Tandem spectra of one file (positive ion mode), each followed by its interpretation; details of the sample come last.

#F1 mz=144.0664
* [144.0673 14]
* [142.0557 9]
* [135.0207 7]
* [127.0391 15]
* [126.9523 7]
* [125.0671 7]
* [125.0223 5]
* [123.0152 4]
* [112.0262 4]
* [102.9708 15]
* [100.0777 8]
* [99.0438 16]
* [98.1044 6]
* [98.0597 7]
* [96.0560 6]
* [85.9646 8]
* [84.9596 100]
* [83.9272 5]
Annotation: Tentative composition C6H10NO3+. This ion alone may not settle the call. Some main peaks are unassigned, so the spectrum may be mixed. It comes off at 53 s.

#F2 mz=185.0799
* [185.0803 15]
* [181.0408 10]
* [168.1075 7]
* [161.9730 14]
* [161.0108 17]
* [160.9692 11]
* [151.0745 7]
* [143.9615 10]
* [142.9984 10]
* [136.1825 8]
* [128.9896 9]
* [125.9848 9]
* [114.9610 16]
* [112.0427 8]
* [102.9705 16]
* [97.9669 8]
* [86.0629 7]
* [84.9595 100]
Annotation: No confident formula. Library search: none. It comes off at 89 s.

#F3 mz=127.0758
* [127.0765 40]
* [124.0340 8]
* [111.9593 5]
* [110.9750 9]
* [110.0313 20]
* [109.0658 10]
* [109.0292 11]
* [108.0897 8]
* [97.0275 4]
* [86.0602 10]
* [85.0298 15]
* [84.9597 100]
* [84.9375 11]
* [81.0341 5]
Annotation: Tentative composition C7H11O2+. It comes off at 119 s.

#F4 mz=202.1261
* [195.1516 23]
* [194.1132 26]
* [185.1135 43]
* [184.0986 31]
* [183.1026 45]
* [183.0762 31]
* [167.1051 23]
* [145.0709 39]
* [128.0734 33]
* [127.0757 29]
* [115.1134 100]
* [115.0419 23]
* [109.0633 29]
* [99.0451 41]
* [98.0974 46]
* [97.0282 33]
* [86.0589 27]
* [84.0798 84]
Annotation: Small ions: 98.0974 C6H12N+. No confident formula. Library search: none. It comes off at 154 s.

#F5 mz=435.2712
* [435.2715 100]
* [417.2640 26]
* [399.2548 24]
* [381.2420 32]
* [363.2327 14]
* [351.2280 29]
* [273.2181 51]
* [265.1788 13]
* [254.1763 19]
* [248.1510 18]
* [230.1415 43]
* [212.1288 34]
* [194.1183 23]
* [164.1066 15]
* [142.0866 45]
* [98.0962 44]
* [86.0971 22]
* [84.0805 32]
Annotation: Losses from the precursor: H2O to 417.2640, 3 H2O to 381.2420, C6H10O5 to 273.2181. Tentative formulas, best first: C20H39N2O8+ (84% of fragment height). Top candidate: [M+H]+ of C20H38N2O8. Assuming C20H39N2O8+: peaks explained: 417.2640 C20H37N2O7+, 381.2420 C20H33N2O5+, 351.2280 C19H31N2O4+, 273.2181 C14H29N2O3+, 254.1763 C14H24NO3+, 248.1510 C11H22NO5+, 212.1288 C11H18NO3+, 194.1183 C11H16NO2+, 164.1066 C10H14NO+, 142.0866 C7H12NO2+, 98.0962 C6H12N+, 86.0971 C5H12N+, 84.0805 C5H10N+. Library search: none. It comes off at 157 s.

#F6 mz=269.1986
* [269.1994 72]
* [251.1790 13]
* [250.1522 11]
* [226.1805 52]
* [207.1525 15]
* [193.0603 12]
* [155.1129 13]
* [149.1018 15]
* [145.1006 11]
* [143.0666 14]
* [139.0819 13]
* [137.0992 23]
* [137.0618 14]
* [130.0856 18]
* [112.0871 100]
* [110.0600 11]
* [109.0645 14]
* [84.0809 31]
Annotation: Small ions: 112.0871 C5H10N3+, 84.0809 C5H10N+. Possible markers: 84.0809 (lysine or pipecolate immonium). No confident formula. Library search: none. It comes off at 165 s.

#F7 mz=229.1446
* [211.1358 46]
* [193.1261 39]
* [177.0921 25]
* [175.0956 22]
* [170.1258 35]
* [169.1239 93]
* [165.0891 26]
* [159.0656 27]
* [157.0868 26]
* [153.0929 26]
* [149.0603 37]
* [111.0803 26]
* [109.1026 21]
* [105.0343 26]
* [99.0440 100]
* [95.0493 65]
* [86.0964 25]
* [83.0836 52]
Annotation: Losses from the precursor: H2O to 211.1358, C2H4O2 to 169.1239. Small ions: 169.1239 C10H17O2+, 109.1026 C8H13+, 86.0964 C5H12N+. Possible markers: 86.0964 (leucine or isoleucine immonium). No confident formula. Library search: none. It comes off at 166 s.

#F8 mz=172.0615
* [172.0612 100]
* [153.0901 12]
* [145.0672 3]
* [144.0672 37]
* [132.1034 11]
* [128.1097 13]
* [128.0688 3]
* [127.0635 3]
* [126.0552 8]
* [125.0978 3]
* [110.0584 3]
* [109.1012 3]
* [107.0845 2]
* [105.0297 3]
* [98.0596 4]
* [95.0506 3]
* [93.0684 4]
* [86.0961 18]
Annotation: Tentative composition C7H10NO4+. A better scan would help confirm this. It comes off at 168 s.

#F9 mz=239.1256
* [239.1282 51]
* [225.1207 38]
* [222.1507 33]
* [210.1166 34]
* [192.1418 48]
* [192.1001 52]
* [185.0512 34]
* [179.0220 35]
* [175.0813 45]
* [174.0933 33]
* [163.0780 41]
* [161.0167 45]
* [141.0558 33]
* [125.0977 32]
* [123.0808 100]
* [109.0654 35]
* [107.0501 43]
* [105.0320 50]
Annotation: No confident formula. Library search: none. It comes off at 181 s.

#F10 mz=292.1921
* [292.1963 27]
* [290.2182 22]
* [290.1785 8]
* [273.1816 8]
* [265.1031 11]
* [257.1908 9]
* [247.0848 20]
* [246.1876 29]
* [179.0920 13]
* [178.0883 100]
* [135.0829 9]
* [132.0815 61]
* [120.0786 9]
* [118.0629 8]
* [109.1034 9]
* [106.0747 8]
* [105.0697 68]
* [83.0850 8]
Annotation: C17H26NO3+; most likely C17H25NO3 as [M+H]+. No structure assigned. It comes off at 192 s.

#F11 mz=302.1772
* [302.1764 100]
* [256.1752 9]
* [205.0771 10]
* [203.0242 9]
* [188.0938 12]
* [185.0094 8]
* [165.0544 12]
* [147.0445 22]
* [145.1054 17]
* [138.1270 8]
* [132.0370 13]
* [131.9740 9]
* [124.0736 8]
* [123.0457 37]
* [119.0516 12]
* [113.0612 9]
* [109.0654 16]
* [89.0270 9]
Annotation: Small ions: 113.0612 C6H9O2+. No confident formula. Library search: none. It comes off at 252 s.

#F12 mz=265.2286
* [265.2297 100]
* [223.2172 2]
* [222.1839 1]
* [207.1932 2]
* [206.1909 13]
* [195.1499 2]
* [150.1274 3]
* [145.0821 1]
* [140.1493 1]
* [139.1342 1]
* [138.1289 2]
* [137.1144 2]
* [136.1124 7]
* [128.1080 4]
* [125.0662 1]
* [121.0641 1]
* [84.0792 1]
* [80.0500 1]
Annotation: Tentative composition C16H29N2O+. (p = 0.61). It comes off at 276 s.
Peaks:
265.2297: C16H29N2O+ precursor
223.2172: C14H27N2+
206.1909: C14H24N+
195.1499: C11H19N2O+
150.1274: C10H16N+
138.1289: C9H16N+
136.1124: C9H14N+
128.1080: C7H14NO+
80.0500: C5H6N+

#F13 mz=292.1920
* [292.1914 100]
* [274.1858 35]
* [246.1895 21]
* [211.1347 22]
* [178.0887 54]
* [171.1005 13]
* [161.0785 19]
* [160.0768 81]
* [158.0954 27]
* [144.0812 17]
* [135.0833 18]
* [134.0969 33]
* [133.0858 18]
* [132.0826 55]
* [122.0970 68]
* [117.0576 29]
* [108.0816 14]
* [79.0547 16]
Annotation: C17H26NO3+; most likely C17H25NO3 as [M+H]+. No structure assigned. It comes off at 285 s.

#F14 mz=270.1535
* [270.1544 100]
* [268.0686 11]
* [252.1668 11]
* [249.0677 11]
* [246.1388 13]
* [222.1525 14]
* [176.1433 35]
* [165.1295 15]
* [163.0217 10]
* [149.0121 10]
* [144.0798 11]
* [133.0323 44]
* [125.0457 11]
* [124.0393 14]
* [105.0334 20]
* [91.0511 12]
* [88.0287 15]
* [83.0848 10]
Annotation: Tentative formulas, best first: C14H24NO2S+ (41% of fragment height). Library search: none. It comes off at 292 s.

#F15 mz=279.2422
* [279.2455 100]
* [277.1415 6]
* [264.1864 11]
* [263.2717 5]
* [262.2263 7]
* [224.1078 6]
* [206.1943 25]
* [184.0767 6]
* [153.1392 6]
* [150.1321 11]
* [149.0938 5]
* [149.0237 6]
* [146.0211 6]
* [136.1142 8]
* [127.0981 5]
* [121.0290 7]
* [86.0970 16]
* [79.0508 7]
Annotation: Small ions: 153.1392 C9H17N2+, 86.0970 C5H12N+. Possible markers: 86.0970 (leucine or isoleucine immonium). No confident formula. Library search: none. It comes off at 297 s.

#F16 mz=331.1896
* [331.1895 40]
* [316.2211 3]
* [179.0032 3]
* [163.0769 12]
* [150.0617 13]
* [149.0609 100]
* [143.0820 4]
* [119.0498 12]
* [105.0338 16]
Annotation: [M+Na]+ of C18H28O4; best candidate, uncertain: 2-(2-heptoxyethoxy)ethyl benzoate, CCCCCCCOCCOCCOC(=O)c1ccccc1. (p = 0.55). It comes off at 304 s.
Possible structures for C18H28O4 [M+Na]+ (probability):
2-(2-heptoxyethoxy)ethyl benzoate, CCCCCCCOCCOCCOC(=O)c1ccccc1 (55%)
something else (45%)
Peaks:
331.1895: C18H28NaO4+ precursor
163.0769: C10H11O2+
149.0609: C9H9O2+
119.0498: C8H7O+
105.0338: C7H5O+

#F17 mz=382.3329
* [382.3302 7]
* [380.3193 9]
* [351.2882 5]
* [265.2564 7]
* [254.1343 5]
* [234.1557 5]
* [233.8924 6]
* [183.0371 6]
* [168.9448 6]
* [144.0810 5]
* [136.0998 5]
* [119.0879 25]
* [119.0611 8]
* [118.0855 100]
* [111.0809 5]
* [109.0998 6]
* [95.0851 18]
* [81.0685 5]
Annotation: Composition C23H44NO3+; not identified further. A better scan would help confirm this. It comes off at 423 s.

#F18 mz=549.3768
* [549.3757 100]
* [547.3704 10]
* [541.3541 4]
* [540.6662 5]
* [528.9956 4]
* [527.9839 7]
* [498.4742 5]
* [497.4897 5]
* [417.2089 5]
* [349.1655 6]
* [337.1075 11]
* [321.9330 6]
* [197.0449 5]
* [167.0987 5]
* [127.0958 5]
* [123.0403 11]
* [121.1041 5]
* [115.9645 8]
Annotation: Composition C30H54NaO7+; not identified further. This ion alone may not settle the call. It comes off at 451 s.

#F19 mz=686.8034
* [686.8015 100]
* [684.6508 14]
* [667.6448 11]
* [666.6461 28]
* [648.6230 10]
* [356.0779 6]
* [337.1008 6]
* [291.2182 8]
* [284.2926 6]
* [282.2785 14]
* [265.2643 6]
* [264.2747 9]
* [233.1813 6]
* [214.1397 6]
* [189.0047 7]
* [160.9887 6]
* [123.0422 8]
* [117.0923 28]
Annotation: Small ions: 117.0923 C6H13O2+. No confident formula. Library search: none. It comes off at 512 s.

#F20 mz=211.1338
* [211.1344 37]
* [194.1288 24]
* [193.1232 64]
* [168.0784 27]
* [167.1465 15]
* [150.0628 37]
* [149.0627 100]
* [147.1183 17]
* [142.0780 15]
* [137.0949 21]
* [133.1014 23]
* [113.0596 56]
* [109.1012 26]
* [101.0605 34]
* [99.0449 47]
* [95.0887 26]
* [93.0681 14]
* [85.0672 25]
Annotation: Tentative composition C12H19O3+. It comes off at 517 s.

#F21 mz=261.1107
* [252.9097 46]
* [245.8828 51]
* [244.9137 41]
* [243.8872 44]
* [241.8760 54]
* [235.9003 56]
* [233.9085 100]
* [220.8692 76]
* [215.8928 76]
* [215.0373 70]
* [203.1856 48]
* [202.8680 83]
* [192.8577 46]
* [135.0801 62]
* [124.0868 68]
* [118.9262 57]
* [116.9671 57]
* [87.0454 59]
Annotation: Small ions: 124.0868 C6H10N3+, 87.0454 C4H7O2+. No confident formula. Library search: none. It comes off at 528 s.

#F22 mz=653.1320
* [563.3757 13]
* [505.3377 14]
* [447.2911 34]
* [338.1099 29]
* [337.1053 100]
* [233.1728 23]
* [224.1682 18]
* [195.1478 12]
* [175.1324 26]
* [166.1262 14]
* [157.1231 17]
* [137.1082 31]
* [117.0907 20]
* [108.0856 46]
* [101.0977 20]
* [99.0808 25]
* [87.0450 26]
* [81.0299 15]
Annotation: Small ions: 137.1082 C8H13N2+, 87.0450 C4H7O2+. No confident formula. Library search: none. It comes off at 601 s.

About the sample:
Source: Homo sapiens
MS platform: maXis
Sample metadata: extract: 90% EtOH; treatment: antibiotic use within <1 week; clinical group: born by C-section; material: stool
Data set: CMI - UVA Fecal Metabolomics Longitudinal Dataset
Tags: CMI, GNPS, Fecal, Metabolomics
